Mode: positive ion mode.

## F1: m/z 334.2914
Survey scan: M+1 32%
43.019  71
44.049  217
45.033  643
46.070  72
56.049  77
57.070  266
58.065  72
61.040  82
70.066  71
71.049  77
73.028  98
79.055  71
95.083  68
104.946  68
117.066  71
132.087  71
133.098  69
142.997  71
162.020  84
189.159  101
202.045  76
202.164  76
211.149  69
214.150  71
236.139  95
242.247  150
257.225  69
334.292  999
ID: Candidate ion formulas, none certain: C18H40NO4+ (score 0.78, explains 40%). Assuming C18H40NO4+: main product ions: 73.028 C3H5O2+, 71.049 C4H7O+, 58.065 C3H8N+, 57.070 C4H9+, 56.049 C3H6N+, 45.033 C2H5O+, 44.049 C2H6N+. Retention time: 614 s. Collision energy 20.

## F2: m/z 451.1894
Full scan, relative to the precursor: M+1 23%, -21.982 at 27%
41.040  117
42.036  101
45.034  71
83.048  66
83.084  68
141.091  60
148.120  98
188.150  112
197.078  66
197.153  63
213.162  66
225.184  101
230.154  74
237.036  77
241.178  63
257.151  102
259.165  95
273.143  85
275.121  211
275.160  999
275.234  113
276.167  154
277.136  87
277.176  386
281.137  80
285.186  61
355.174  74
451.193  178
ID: Tentative composition C21H32NaO9+. Retention time: 613 s. Collision energy 20.
Assigned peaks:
- 45.034 C2H5O+
- 83.048 C5H7O+
- 83.084 C6H11+
- 213.162 C16H21+
- 225.184 C14H25O2+
- 241.178 C14H25O3+
- 257.151 C17H21O2+ loss of C4H11NaO7
- 259.165 C15H24NaO2+ loss of C6H8O7
- 273.143 C15H22NaO3+ loss of C6H10O6
- 275.160 C15H24NaO3+ loss of C6H8O6
- 277.176 C15H26NaO3+ loss of C6H6O6
- 451.193 precursor

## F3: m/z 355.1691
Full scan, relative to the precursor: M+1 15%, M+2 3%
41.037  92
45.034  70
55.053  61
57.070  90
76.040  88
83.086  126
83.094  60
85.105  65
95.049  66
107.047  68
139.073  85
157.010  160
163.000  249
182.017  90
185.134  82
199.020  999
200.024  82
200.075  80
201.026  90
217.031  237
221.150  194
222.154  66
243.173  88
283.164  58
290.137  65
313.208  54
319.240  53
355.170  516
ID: Tentative composition C16H28NaO7+. Retention time: 613 s. Collision energy 20.
Assigned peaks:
- 45.034 C2H5O+
- 55.053 C4H7+
- 57.070 C4H9+
- 83.086 C6H11+
- 95.049 C6H7O+
- 107.047 C5H8NaO+
- 157.010 C4H6NaO5+ loss of C12H22O2
- 199.020 C6H8NaO6+ loss of C10H20O
- 217.031 C6H10NaO7+ loss of C10H18
- 221.150 C12H22NaO2+ loss of C4H6O5
- 355.170 precursor

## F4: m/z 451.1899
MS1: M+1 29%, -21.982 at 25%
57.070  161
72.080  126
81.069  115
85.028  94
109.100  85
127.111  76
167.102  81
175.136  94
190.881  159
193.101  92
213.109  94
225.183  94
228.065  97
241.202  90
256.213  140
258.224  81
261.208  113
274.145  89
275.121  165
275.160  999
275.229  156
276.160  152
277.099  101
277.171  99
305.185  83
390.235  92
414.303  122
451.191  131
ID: Tentative composition C21H32NaO9+. Retention time: 613 s. Collision energy 20.
Assigned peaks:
- 57.070 C4H9+
- 81.069 C6H9+
- 85.028 C4H5O2+
- 109.100 C8H13+
- 127.111 C8H15O+
- 167.102 C8H16NaO2+
- 213.109 C9H18NaO4+
- 225.183 C14H25O2+
- 275.160 C15H24NaO3+ loss of C6H8O6
- 451.191 precursor

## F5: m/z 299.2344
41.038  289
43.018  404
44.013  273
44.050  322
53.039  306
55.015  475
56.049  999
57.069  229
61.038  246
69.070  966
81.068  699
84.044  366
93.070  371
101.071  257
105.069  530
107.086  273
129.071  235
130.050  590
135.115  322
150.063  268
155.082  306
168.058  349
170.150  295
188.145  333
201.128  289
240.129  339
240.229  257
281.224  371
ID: Tentative composition C21H31O+. This spectrum alone may not be enough to confirm it. Much of the strong signal is not assigned to this ion. The spectrum may be mixed. Retention time: 613 s. Collision energy 20.

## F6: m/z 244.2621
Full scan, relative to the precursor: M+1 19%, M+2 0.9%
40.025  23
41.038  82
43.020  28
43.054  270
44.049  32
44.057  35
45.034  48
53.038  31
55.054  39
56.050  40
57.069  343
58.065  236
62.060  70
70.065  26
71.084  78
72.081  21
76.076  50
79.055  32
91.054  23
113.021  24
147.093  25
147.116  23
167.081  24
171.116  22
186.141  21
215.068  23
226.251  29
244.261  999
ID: Ion formula C15H34NO+; adduct and structure open. A better scan would help confirm this. Retention time: 614 s. Collision energy 20.
Chance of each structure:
- 0.06 dodecyl-(hydroxymethyl)-dimethylazanium, CCCCCCCCCCCC[N+](C)(C)CO as [M]+
- 0.05 2-[dodecyl(methyl)amino]ethanol, CCCCCCCCCCCCN(C)CCO as [M+H]+
- 0.03 laurixamine, CCCCCCCCCCCCOCCCN as [M+H]+
- 0.86 none of these
Assigned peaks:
- 41.038 C3H5+
- 43.054 C3H7+
- 44.049 C2H6N+
- 45.034 C2H5O+ loss of C13H29N
- 53.038 C4H5+ loss of C11H29NO
- 55.054 C4H7+ loss of C11H27NO
- 56.050 C3H6N+ loss of C12H28O
- 57.069 C4H9+ loss of C11H25NO
- 58.065 C3H8N+ loss of C12H26O
- 62.060 C2H8NO+ loss of C13H26
- 70.065 C4H8N+ loss of C11H26O
- 71.084 C5H11+ loss of C10H23NO
- 72.081 C4H10N+ loss of C11H24O
- 76.076 C3H10NO+ loss of C12H24
- 226.251 C15H32N+ loss of H2O
- 244.261 precursor

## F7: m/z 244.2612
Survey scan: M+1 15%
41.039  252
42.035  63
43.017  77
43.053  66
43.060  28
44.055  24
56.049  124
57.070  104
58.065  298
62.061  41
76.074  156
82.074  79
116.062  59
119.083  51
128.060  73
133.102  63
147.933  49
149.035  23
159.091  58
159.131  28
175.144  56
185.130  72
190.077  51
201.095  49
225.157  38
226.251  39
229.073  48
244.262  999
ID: C15H34NO+; most likely C15H33NO as [M+H]+. No structure assigned. Likely class: Organooxygen compounds. Retention time: 613 s. Collision energy 20.
Chance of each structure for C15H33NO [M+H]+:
- 0.50 laurixamine, CCCCCCCCCCCCOCCCN
- 0.50 none of these
Assigned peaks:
- 41.039 C3H5+
- 43.017 C2H3O+
- 43.053 C3H7+
- 56.049 C3H6N+ loss of C12H28O
- 57.070 C4H9+ loss of C11H25NO
- 58.065 C3H8N+ loss of C12H26O
- 76.074 C3H10NO+ loss of C12H24
- 226.251 C15H32N+ loss of H2O
- 244.262 precursor

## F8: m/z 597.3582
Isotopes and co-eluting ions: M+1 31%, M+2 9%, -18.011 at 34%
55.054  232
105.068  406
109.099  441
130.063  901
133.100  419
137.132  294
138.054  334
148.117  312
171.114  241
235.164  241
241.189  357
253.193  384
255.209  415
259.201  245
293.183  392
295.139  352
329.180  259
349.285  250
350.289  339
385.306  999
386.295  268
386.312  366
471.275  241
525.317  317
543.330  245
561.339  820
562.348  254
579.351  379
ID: Tentative composition C32H53O10+. A better scan would help confirm this. Retention time: 613 s. Collision energy 20.

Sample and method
Organism or sample type: Homo sapiens
Acquired on: Bruker TIMS tof MS
Preparation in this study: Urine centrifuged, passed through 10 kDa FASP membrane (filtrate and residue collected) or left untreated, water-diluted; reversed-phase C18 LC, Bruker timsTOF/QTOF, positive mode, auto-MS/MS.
Material: urine
Extract: FASP residue (concentrate)
This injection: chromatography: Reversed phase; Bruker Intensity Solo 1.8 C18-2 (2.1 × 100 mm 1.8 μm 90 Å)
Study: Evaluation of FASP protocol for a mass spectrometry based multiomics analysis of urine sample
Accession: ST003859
